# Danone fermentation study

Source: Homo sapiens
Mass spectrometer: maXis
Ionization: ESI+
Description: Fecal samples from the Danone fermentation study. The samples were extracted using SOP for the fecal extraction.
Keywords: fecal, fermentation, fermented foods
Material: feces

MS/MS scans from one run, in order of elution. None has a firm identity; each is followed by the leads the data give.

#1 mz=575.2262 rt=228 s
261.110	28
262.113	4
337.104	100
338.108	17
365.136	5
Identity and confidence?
Best ion formula, uncertain: C31H36NaO9+.

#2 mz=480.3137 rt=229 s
382.347	100 C27H44N+ loss of H2O4S
383.349	29
480.313	16 C27H46NO4S+ (precursor)
Best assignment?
Likely formula C27H45NO4S ([M+H]+, ion C27H46NO4S+).

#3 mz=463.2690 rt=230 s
99.044	9 C5H7O2+
159.116	2 C12H15+
161.095	2 C11H13O+
183.119	2
283.206	3 C20H27O+
329.213	3 C21H29O3+
403.250	6 C24H35O5+ loss of C2H4O2
409.238	3 C26H33O4+ loss of 3 H2O
417.260	3 C25H37O5+ loss of CH2O2
427.248	5 C26H35O5+ loss of 2 H2O
445.259	42 C26H37O6+ loss of H2O
446.260	11
447.269	2
463.269	100 C26H39O7+ (precursor)
What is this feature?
Likely formula C26H38O7 ([M+H]+, ion C26H39O7+).

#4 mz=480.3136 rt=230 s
382.346	100 C27H44N+ loss of H2O4S
383.350	31
384.354	4
463.267	4
480.312	16
Annotation?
Likely formula C27H45NO4S ([M+H]+, ion C27H46NO4S+).

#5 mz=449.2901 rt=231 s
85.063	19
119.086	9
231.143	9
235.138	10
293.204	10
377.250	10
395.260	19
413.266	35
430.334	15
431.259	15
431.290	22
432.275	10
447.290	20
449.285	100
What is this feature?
Best ion formula, uncertain: C26H41O6+.

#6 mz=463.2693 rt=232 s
99.043	13 C5H7O2+
225.112	4 C12H17O4+
231.138	5 C15H19O2+
243.137	4 C16H19O2+
251.154	5
283.210	6
305.186	6
329.214	6
367.227	5 C24H31O3+ loss of C2H8O4
403.248	8 C24H35O5+ loss of C2H4O2
427.257	4
445.256	52 C26H37O6+ loss of H2O
446.260	13
463.269	100 C26H39O7+ (precursor)
Which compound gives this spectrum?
Best ion formula, uncertain: C26H39O7+. A better scan would help confirm this.

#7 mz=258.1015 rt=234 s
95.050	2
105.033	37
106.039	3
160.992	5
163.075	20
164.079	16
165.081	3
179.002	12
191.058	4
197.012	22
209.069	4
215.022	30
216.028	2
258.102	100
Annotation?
Likely calcium adduct ion: CaC10H20NO4+.

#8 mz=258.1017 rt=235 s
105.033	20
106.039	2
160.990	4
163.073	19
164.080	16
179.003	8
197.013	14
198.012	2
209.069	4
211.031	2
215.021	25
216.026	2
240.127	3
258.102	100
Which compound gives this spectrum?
Likely calcium adduct ion: CaC10H20NO4+.

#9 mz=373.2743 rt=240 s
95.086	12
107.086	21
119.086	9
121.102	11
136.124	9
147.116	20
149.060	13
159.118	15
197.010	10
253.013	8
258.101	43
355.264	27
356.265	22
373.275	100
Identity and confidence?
Best ion formula, uncertain: C24H37O3+.

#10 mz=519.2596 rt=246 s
195.116	11 C15H15+
243.102	14 C15H15O3+
321.147	13
321.183	20 C22H25O2+
363.194	23
381.207	28 C24H29O4+
382.209	14
399.217	54 C24H31O5+
400.219	17
405.205	33 C26H29O4+
423.214	38 C26H31O5+ loss of C2H8O4
441.221	47
459.233	27 C26H35O7+ loss of C2H4O2
519.261	100 C28H39O9+ (precursor)
What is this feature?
Likely formula C28H38O9 ([M+H]+, ion C28H39O9+).

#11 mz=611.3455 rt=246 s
122.097	7 C8H12N+
150.092	50 C9H12NO+
151.093	8
166.084	16
168.102	54 C9H14NO2+
169.100	11 C13H13+
233.164	21 C14H21N2O+
275.175	42 C16H23N2O2+
276.182	7 C13H26NO5+
293.185	100 C16H25N2O3+
294.189	12
365.098	7
609.328	14
611.343	99 C33H47N4O7+ (precursor)
What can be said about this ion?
Likely formula C33H46N4O7 ([M+H]+, ion C33H47N4O7+). A better scan would help confirm this.

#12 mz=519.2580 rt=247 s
363.197	19
377.209	10 C25H29O3+
378.214	9
381.208	32 C24H29O4+
399.216	59 C24H31O5+
400.217	13
405.205	31 C26H29O4+
423.216	45 C26H31O5+ loss of C2H8O4
424.216	13
441.227	52 C26H33O6+ loss of C2H6O3
442.229	15
459.236	32 C26H35O7+ loss of C2H4O2
501.251	9 C28H37O8+ loss of H2O
519.259	100 C28H39O9+ (precursor)
Annotation?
Likely formula C28H38O9 ([M+H]+, ion C28H39O9+).

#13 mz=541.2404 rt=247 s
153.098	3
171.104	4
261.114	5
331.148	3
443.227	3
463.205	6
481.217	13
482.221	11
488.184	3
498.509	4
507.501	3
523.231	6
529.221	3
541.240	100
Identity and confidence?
Composition C28H38NaO9+; not identified further. A better scan would help confirm this.

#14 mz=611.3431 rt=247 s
85.877	7
150.090	39
151.093	15
168.103	60 C9H14NO2+
169.102	10 C13H13+
233.166	13 C14H21N2O+
275.172	11 C11H23N4O4+
277.155	9 C15H21N2O3+
293.184	100 C16H25N2O3+
294.187	13
593.335	9 C33H45N4O6+ loss of H2O
608.319	7
609.327	9
611.343	58 C33H47N4O7+ (precursor)
Identity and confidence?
Likely formula C33H46N4O7 ([M+H]+, ion C33H47N4O7+). A better scan would help confirm this.

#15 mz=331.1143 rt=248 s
149.060	100 C9H9O2+
255.179	4
295.237	4
331.116	34 C16H20NaO6+ (precursor)
What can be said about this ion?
Best ion formula, uncertain: C16H20NaO6+. A better scan would help confirm this.

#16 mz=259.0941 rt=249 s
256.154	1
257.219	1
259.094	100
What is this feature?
Best ion formula, uncertain: C13H16NaO4+. A better scan would help confirm this.

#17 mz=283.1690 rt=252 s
107.049	100 C7H7O+
108.050	12
133.067	7
147.078	5
189.130	21
283.169	29 C19H23O2+ (precursor)
What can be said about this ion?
Likely formula C19H22O2 ([M+H]+, ion C19H23O2+). A better scan would help confirm this.

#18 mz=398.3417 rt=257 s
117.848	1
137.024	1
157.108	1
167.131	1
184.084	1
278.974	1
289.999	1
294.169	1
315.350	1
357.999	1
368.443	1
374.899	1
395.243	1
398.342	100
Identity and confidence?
Composition C27H44NO+; not identified further. Another ion of the same compound would help confirm this.

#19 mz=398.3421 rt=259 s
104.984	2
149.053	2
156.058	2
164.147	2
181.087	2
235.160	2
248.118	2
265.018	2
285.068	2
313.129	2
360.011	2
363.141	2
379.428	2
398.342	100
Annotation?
Best ion formula, uncertain: C27H44NO+. Another ion of the same compound would help confirm this.

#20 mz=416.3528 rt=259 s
79.054	3 C6H7+
99.046	3
119.084	5 C9H11+
131.085	3 C10H11+
135.117	5 C10H15+
147.115	5 C11H15+
161.133	16 C12H17+
223.065	3
255.209	11 C19H27+
273.219	7 C19H29O+
291.192	3
292.192	4
398.340	13 C27H44NO+ loss of H2O
416.352	100 C27H46NO2+ (precursor)
What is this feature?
Tentatively Tomatidine, CC1CCC2(NC1)OC1CC3C4CCC5CC(O)CCC5(C)C4CCC3(C)C1C2C (C27H45NO2, [M+H]+).
Candidates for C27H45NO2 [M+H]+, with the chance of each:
- 58% Tomatidine, CC1CCC2(NC1)OC1CC3C4CCC5CC(O)CCC5(C)C4CCC3(C)C1C2C
- 5% CC1C2C(CC3C4CCC5CC(O)CCC5(C)C4CCC32C)OC12CCCCN2C
- 37% not listed

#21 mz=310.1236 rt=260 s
100.021	49 C4H6NS+
101.026	5
116.015	36 C4H6NOS+
118.032	25 C4H8NOS+
166.956	100 C3H4O4PS+
168.958	8
179.109	5
184.969	14
197.998	13 C4H9NO4PS+
223.016	16
254.063	28 C8H17NO4PS+ loss of C4H8
275.203	6
279.081	9 C11H20O4PS+ loss of CH5N
310.124	26 C12H25NO4PS+ (precursor)
What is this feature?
Likely formula C12H24NO4PS ([M+H]+, ion C12H25NO4PS+).

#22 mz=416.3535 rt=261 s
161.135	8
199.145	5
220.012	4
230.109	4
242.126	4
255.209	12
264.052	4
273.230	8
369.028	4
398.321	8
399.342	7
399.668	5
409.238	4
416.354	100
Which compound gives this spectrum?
Best ion formula, uncertain: C27H46NO2+.

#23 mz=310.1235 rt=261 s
84.045	7 C4H6NO+
100.020	48 C4H6NS+
116.016	41 C4H6NOS+
118.032	35 C4H8NOS+
166.956	100 C3H4O4PS+
168.952	6
184.965	20
195.113	4 C8H20O3P+
223.019	30 C7H12O4PS+ loss of C5H13N
254.061	29 C8H17NO4PS+ loss of C4H8
279.083	14 C11H20O4PS+ loss of CH5N
293.213	6
310.124	35 C12H25NO4PS+ (precursor)
Identity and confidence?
Likely formula C12H24NO4PS ([M+H]+, ion C12H25NO4PS+).

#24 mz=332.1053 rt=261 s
140.014	22
149.059	100 C9H9O2+
150.065	19
177.029	22
276.043	4 C14H11ClNO3+ loss of C4H8
332.105	74 C18H19ClNO3+ (precursor)
Identity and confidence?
Likely formula C18H18ClNO3 ([M+H]+, ion C18H19ClNO3+). A better scan would help confirm this.

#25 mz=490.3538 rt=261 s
121.099	9
161.131	6 C12H17+
225.170	6
245.131	6 C19H17+
255.208	9
273.222	7 C19H29O+
274.220	9
383.311	5
384.293	5 C25H38NO2+
412.318	12 C27H42NO2+ loss of C2H6O3
430.331	49 C27H44NO3+ loss of C2H4O2
431.335	12
472.342	6 C29H46NO4+ loss of H2O
490.352	100 C29H48NO5+ (precursor)
Which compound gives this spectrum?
Best ion formula, uncertain: C29H48NO5+.

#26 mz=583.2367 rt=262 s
117.070	6 C9H9+
143.088	8
201.129	12 C14H17O+
265.141	6
266.142	5
337.113	9
345.080	5
403.181	5 C15H31O12+
463.194	21
523.216	19
524.222	16
572.780	5
581.341	6
583.232	100 C26H40NaO13+ (precursor)
Which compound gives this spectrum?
Best ion formula, uncertain: C26H40NaO13+. A better scan would help confirm this.

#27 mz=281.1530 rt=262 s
105.031	10
131.048	8 C9H7O+
165.066	8
178.075	9
179.083	14
182.073	11
183.081	13 C13H11O+ loss of C6H10O
197.062	35
199.079	22
211.075	85 C14H11O2+ loss of C5H10
225.091	73 C15H13O2+ loss of C4H8
239.112	10
245.134	9 C19H17+ loss of 2 H2O
281.153	100 C19H21O2+ (precursor)
What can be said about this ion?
Likely formula C19H20O2 ([M+H]+, ion C19H21O2+).
Candidates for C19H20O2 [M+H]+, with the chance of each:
- 33% 4-O-Methylhonokiol, C=CCc1ccc(O)c(-c2ccc(OC)c(CC=C)c2)c1
- 5% 2-(4-methoxy-3-prop-2-enylphenyl)-6-prop-2-enylphenol, C=CCc1cc(-c2cccc(CC=C)c2O)ccc1OC
- 4% [1,1'-Biphenyl]-4-ol, 2'-methoxy-3,5'-di-2-propenyl-, C=CCc1ccc(OC)c(-c2ccc(O)c(CC=C)c2)c1
- 58% not listed

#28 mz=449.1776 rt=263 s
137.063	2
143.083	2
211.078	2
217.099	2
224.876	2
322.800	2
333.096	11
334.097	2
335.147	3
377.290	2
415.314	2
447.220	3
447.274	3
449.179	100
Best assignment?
Best ion formula, uncertain: C21H30NaO9+. A better scan would help confirm this.

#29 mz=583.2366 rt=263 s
123.044	5 C7H7O2+
128.061	10
143.083	5
149.119	4
155.083	6
157.103	7
183.099	4 C8H16NaO3+
201.127	9 C14H17O+
361.101	5
403.170	5 C20H28NaO7+
463.190	10 C22H32NaO9+
523.217	25
581.356	8
583.235	100 C26H40NaO13+ (precursor)
What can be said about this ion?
Composition C26H40NaO13+; not identified further. A better scan would help confirm this.
